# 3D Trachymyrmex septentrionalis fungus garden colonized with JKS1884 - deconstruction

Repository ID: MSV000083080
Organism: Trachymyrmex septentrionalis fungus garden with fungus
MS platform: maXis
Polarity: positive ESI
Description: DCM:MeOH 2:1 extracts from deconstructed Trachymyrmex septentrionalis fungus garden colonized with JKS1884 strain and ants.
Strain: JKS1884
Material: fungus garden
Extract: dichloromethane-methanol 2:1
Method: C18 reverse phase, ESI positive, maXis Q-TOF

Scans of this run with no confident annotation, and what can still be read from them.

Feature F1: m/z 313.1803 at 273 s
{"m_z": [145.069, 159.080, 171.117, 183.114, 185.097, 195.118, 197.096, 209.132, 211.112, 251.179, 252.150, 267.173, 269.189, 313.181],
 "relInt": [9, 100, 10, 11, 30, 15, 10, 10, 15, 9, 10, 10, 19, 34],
 "assignment": ["", "C11H11O+", "C13H15+", "", "C13H13O+", "C15H15+", "C14H13O+", "C16H17+", "C15H15O+", "C19H23+ (CH2O3 lost)", "C18H20O+•", "", "", "C20H25O3+ (precursor)"]}
ID: Ion formula probably C20H25O3+. A better scan would help confirm this. Estimated probability 0.88.
Structure candidates for C20H24O3 [M+H]+, most likely first: trenbolone acetate, CC(=O)OC1CCC2C3CCC4=CC(=O)CCC4=C3C=CC12C (17%); CC12CCC3c4ccc(O)cc4CCC3C1C=CC21OCCO1 (3%); none of these (80%)

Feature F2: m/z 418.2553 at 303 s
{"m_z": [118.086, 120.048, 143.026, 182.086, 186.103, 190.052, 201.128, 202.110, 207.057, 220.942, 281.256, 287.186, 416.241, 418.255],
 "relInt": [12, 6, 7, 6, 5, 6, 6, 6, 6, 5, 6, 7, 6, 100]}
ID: Ion formula C22H37NNaO5+; adduct and structure open. This ion alone may not settle the call.

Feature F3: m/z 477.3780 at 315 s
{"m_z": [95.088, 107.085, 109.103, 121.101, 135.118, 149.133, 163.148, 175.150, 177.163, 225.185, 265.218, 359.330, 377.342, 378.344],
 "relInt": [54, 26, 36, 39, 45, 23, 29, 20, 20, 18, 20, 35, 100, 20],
 "assignment": ["", "C8H11+", "", "C9H13+", "C10H15+", "C11H17+", "C12H19+", "", "", "C14H25O2+", "", "C25H43O+", "C25H45O2+", ""]}
ID: Likely formula C26H52O7 ([M+H]+, ion C26H53O7+). This ion alone may not settle the call. Estimated probability 0.73.

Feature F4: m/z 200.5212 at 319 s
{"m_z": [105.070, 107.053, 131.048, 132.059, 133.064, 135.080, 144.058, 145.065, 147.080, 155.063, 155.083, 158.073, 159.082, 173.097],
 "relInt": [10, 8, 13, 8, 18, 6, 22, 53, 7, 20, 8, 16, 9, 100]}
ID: No confident formula. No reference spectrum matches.

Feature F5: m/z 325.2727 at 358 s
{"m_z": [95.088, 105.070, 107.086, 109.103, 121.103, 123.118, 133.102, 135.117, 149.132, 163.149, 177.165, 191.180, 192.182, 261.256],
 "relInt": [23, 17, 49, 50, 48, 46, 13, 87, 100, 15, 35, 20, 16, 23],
 "assignment": ["", "C8H9+", "C8H11+", "", "", "C9H15+", "C10H13+", "C10H15+", "C11H17+", "C12H19+", "", "C14H23+", "", ""]}
ID: Likely formula C20H36O3 ([M+H]+, ion C20H37O3+). Estimated probability 0.90.

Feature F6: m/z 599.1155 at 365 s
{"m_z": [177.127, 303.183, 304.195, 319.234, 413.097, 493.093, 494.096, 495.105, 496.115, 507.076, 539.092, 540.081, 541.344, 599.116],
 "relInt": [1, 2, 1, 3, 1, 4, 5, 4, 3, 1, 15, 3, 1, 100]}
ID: Ion formula C30H24NaO12+; adduct and structure open. This ion alone may not settle the call.

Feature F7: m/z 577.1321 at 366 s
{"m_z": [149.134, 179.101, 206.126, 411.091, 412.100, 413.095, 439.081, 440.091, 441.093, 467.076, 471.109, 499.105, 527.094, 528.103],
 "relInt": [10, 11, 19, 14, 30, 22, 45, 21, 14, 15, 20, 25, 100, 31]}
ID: By mass alone: 149.134 C11H17+. No confident formula. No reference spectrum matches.

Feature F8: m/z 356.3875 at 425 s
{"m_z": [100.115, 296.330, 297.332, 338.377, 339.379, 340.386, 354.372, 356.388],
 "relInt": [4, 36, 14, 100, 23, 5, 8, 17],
 "assignment": ["", "", "", "C23H48N+ (H2O lost)", "", "", "", "C23H50NO+ (precursor)"]}
ID: Ion formula probably C23H50NO+. This spectrum alone may not be enough to confirm it. Estimated probability 0.53.

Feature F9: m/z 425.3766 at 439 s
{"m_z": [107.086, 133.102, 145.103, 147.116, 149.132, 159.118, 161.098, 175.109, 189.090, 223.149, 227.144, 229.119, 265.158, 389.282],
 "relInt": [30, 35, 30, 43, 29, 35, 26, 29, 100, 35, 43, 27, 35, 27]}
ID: Ion formula probably C30H49O+. Some main peaks are unassigned, so the spectrum may be mixed.

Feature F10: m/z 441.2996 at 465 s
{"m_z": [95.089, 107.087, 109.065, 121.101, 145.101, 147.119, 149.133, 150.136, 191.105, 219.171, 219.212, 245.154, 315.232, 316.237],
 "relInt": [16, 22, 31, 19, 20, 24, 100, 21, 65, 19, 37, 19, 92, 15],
 "assignment": ["", "C8H11+", "C7H9O+", "C9H13+", "C11H13+", "", "C11H17+", "", "", "", "C16H27+", "C16H21O2+", "C21H31O2+", ""]}
ID: [M+H]+ of C28H40O4; a weak lead is Jiangxienone, CC(C)C(C)C=CC(C)C1CCC2C(=CC(=O)OC3(C)CCC=CC3=O)C(=O)CCC21C or something close to it. Estimated probability 0.50.
Structure candidates for C28H40O4 [M+H]+, most likely first: Jiangxienone, CC(C)C(C)C=CC(C)C1CCC2C(=CC(=O)OC3(C)CCC=CC3=O)C(=O)CCC21C (33%); none of these (67%)

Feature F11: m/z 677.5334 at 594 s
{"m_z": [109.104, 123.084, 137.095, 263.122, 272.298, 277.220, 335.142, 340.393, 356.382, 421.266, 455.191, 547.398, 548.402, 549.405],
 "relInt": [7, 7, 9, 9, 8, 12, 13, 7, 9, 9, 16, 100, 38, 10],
 "assignment": ["", "", "", "", "", "", "", "", "", "", "", "C33H55O6+", "", ""]}
ID: Ion formula probably C41H73O7+. Estimated probability 0.83.

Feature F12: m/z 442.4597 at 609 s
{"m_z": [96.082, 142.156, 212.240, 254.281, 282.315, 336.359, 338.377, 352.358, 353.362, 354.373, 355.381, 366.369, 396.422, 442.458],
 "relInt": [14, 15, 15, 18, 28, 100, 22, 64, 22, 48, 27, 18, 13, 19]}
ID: By mass alone: 96.082 C6H10N+. No confident formula. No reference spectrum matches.

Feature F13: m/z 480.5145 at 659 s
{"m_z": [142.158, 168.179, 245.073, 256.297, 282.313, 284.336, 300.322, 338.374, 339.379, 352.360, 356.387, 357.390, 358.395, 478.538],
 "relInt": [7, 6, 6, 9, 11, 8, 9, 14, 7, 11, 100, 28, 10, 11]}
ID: Ion formula probably C32H66NO+. A better scan would help confirm this.

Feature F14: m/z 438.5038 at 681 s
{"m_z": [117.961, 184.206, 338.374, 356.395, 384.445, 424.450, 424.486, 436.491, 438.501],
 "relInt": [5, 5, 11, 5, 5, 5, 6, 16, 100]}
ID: Ion formula probably C30H64N+.
